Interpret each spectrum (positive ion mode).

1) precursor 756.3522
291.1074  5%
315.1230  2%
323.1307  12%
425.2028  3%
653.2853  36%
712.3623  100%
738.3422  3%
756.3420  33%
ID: Mass differences fit CO2 to 712.3623. Tentative formulas, best first: C40H55NO11P+ (100% of fragment height). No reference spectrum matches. Retention time: 4.6 min.

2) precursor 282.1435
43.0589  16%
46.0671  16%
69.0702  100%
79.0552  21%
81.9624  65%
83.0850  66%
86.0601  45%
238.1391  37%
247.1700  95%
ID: By mass alone: 86.0601 C4H8NO+, 83.0850 C6H11+, 79.0552 C6H7+, 69.0702 C5H9+. No confident formula. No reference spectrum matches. Retention time: 4.9 min.

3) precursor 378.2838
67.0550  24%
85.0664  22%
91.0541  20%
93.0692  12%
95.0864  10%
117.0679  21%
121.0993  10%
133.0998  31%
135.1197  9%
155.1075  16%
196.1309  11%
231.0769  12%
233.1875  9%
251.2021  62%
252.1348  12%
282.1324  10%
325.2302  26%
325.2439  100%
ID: By mass alone: 95.0864 C7H11+, 91.0541 C7H7+, 67.0550 C5H7+. No confident formula. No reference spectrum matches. Retention time: 4.9 min.

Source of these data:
Source given for the study: unidentified soil organisms
Acquired on: TripleTOF 5600
This injection: method: positive mode, TripleTOF 5600; material: soil
Title: Nitrogen deposition soil samples
Keywords: untargeted soil metabolomics
